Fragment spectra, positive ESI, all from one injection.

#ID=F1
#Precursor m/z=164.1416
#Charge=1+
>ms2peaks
69.070 (0.13) = C5H9+ loss of C6H9N
84.081 (0.26) = C5H10N+ loss of C6H8
86.096 (0.14) = C5H12N+ loss of C6H6
119.049 (0.08)
120.081 (1.00) = C8H10N+ loss of C3H8
123.044 (0.14)
129.102 (0.18)
137.060 (0.07)
138.055 (0.11)
141.979 (0.05)
146.060 (0.44)
147.064 (0.05)
148.112 (0.08) = C10H14N+ loss of CH4
164.143 (0.05) = C11H18N+ (precursor)
Call: Likely formula C11H17N ([M+H]+, ion C11H18N+). Eluted at 82 s.

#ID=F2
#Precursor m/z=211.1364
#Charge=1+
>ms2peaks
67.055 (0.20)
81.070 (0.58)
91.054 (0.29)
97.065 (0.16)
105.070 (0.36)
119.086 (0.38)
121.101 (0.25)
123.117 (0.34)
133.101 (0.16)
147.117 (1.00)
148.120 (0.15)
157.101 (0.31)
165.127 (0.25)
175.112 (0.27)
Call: By mass alone: 157.101 C12H13+. Eluted at 174 s.

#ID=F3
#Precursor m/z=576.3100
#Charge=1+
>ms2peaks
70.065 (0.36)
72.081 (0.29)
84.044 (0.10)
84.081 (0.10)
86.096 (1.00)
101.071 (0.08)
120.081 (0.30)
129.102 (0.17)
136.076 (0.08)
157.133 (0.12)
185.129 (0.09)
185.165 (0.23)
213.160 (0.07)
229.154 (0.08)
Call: By mass alone: 120.081 C8H10N+, 101.071 C4H9N2O+, 86.096 C5H12N+, 84.081 C5H10N+, 84.044 C4H6NO+, 72.081 C4H10N+, 70.065 C4H8N+. Often a marker: 120.081 (phenylalanine immonium), 86.096 (leucine or isoleucine immonium), 70.065 (proline immonium); isomers are possible. Eluted at 161 s.

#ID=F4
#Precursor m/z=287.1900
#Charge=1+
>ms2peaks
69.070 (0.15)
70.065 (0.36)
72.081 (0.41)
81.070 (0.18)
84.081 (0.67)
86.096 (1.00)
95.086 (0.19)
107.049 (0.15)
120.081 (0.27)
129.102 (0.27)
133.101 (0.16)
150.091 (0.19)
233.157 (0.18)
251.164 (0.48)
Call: Neutral losses: 3 H2O to 233.157. By mass alone: 95.086 C7H11+, 86.096 C5H12N+, 84.081 C5H10N+, 81.070 C6H9+, 72.081 C4H10N+, 70.065 C4H8N+, 69.070 C5H9+. Often a marker: 86.096 (leucine or isoleucine immonium), 84.081 (lysine or pipecolate immonium), 70.065 (proline immonium); isomers are possible. Eluted at 142 s.

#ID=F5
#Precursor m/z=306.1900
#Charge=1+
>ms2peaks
70.065 (0.47)
72.081 (0.38)
81.070 (0.62) = C6H9+
84.081 (0.41)
86.096 (0.75)
93.070 (0.30) = C7H9+
95.086 (0.48) = C7H11+
120.081 (0.51)
121.065 (0.49) = C8H9O+
180.102 (1.00)
181.106 (0.38)
217.122 (0.29) = C14H17O2+ loss of H11NO4
235.137 (0.35)
288.032 (0.30)
Call: The ion is C14H28NO6+. This scan alone may not settle the call. Eluted at 170 s.

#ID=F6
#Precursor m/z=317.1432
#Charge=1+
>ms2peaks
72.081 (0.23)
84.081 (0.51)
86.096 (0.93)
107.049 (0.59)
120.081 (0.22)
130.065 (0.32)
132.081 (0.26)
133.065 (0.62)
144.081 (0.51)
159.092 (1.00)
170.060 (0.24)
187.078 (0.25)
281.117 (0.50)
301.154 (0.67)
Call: By mass alone: 144.081 C10H10N+, 132.081 C9H10N+, 130.065 C9H8N+, 120.081 C8H10N+, 86.096 C5H12N+, 84.081 C5H10N+, 72.081 C4H10N+. Often a marker: 130.065 (indole methylene), 120.081 (phenylalanine immonium), 86.096 (leucine or isoleucine immonium); isomers are possible. Formula candidates: C18H19F2N2O+ 0.10. Eluted at 173 s.

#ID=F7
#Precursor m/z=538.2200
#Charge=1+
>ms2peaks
70.065 (0.48) = C4H8N+
72.081 (1.00) = C4H10N+
84.044 (0.20) = C4H6NO+
84.081 (0.22) = C5H10N+
86.096 (0.87) = C5H12N+
120.081 (0.47) = C8H10N+
129.102 (0.17) = C6H13N2O+
136.076 (0.24) = C8H10NO+
187.108 (0.23) = C8H15N2O3+
206.118 (0.47) = C12H16NO2+
222.112 (0.64) = C12H16NO3+
294.217 (0.20) = C16H28N3O2+
458.265 (0.82) = C25H36N3O5+ loss of SO3
459.269 (0.25)
Call: Likely formula C25H35N3O8S ([M+H]+, ion C25H36N3O8S+). Eluted at 134 s.

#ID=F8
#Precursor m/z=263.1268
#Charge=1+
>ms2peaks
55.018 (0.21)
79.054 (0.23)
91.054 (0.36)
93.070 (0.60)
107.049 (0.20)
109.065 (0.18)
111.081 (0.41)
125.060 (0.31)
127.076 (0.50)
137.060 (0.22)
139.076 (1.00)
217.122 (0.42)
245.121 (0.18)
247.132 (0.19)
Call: Neutral losses: CH2O2 to 217.122. By mass alone: 93.070 C7H9+, 91.054 C7H7+, 79.054 C6H7+, 55.018 C3H3O+. Often a marker: 91.054 (benzyl or tropylium); isomers are possible. Eluted at 179 s.

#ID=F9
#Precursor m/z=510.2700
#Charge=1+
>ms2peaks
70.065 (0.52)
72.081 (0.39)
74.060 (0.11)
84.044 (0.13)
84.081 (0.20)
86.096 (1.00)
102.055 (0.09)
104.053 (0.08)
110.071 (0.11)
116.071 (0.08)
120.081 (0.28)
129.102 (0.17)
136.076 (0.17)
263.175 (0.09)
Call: By mass alone: 120.081 C8H10N+, 116.071 C5H10NO2+, 102.055 C4H8NO2+, 86.096 C5H12N+, 84.081 C5H10N+, 84.044 C4H6NO+, 74.060 C3H8NO+, 72.081 C4H10N+, 70.065 C4H8N+. Often a marker: 120.081 (phenylalanine immonium), 84.081 (lysine or pipecolate immonium), 70.065 (proline immonium); isomers are possible. Eluted at 160 s.

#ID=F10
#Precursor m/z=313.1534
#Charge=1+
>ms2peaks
70.065 (0.12) = C4H8N+
72.081 (0.10) = C4H10N+
84.081 (0.10) = C5H10N+
86.096 (0.29) = C5H12N+
110.071 (0.04)
116.071 (0.04) = C5H10NO2+
120.081 (1.00) = C8H10N+
121.084 (0.09)
126.055 (0.03)
132.102 (0.04)
142.123 (0.08) = C8H16NO+
166.086 (0.07) = C9H12NO2+
211.145 (0.03)
Call: [M+H]+ of C18H20N2O3; a weak lead is Phe-Phe, NC(Cc1ccccc1)C(=O)NC(Cc1ccccc1)C(=O)O or something close to it. This scan alone may not settle the call. Eluted at 152 s.
Possible structures for C18H20N2O3 [M+H]+ (probability): Phe-Phe, NC(Cc1ccccc1)C(=O)NC(Cc1ccccc1)C(=O)O 0.60; not listed 0.40

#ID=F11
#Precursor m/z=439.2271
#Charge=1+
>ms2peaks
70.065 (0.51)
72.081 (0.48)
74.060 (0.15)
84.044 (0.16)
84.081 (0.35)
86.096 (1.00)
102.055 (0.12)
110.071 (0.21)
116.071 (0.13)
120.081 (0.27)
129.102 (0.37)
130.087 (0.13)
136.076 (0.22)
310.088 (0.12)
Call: By mass alone: 120.081 C8H10N+, 116.071 C5H10NO2+, 102.055 C4H8NO2+, 86.096 C5H12N+, 84.081 C5H10N+, 84.044 C4H6NO+, 74.060 C3H8NO+, 72.081 C4H10N+, 70.065 C4H8N+. Often a marker: 120.081 (phenylalanine immonium), 86.096 (leucine or isoleucine immonium), 84.081 (lysine or pipecolate immonium); isomers are possible. Eluted at 108 s.

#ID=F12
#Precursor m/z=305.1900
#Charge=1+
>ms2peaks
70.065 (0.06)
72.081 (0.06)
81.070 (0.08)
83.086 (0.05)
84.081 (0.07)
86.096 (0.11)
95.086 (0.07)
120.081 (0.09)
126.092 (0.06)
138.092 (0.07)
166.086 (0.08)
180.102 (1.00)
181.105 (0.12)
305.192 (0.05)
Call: By mass alone: 95.086 C7H11+, 86.096 C5H12N+, 84.081 C5H10N+, 81.070 C6H9+, 72.081 C4H10N+, 70.065 C4H8N+. Eluted at 173 s.

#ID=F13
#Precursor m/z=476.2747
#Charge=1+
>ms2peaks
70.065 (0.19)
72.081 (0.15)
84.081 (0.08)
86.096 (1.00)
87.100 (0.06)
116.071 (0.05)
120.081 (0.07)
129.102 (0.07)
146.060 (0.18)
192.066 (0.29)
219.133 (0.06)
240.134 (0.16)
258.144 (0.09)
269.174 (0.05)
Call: By mass alone: 120.081 C8H10N+, 86.096 C5H12N+, 84.081 C5H10N+, 72.081 C4H10N+, 70.065 C4H8N+. Often a marker: 86.096 (leucine or isoleucine immonium), 70.065 (proline immonium); isomers are possible. Eluted at 122 s.

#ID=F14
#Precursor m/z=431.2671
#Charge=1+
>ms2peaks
70.065 (0.10) = C4H8N+
72.081 (0.08) = C4H10N+
84.081 (0.05) = C5H10N+
86.096 (1.00) = C5H12N+
87.100 (0.06)
120.081 (0.06) = C8H10N+
159.091 (0.04)
188.071 (0.21) = C11H10NO2+
199.181 (0.37) = C11H23N2O+
200.184 (0.05)
205.097 (0.13) = C11H13N2O2+
227.175 (0.13) = C12H23N2O2+
Call: Likely formula C23H34N4O4 ([M+H]+, ion C23H35N4O4+). Eluted at 173 s.
Possible structures for C23H34N4O4 [M+H]+ (probability): CC(C)CC(N)C(=O)NC(CC(C)C)C(=O)NC(Cc1c[nH]c2ccccc12)C(=O)O 0.17; CCC(C)C(N)C(=O)NC(CC(C)C)C(=O)NC(Cc1c[nH]c2ccccc12)C(=O)O 0.12; CCC(C)C(NC(=O)C(N)CC(C)C)C(=O)NC(Cc1c[nH]c2ccccc12)C(=O)O 0.10; CCC(C)C(N)C(=O)NC(C(=O)NC(Cc1c[nH]c2ccccc12)C(=O)O)C(C)CC 0.08; not listed 0.53

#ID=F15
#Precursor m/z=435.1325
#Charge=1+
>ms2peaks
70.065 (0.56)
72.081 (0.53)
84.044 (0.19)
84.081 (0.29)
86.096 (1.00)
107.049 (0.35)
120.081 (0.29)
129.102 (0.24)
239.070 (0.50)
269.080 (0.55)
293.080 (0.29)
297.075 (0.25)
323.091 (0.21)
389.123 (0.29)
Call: By mass alone: 120.081 C8H10N+, 86.096 C5H12N+, 84.081 C5H10N+, 84.044 C4H6NO+, 72.081 C4H10N+, 70.065 C4H8N+. Often a marker: 120.081 (phenylalanine immonium), 86.096 (leucine or isoleucine immonium), 84.081 (lysine or pipecolate immonium); isomers are possible. Formula candidates: C19H23N4O6S+ 0.15; C21H24ClN2O6+ 0.08. Eluted at 101 s.

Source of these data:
Organism or sample type: Mus musculus
Instrument: Q Exactive
Medium: high-fat diet
Treatment: air (control)
Genotype: Ldlr knockout
Time: age 10 weeks
Health: healthy
Material: feces
Method: RPLC positive mode Q Exactive
Project: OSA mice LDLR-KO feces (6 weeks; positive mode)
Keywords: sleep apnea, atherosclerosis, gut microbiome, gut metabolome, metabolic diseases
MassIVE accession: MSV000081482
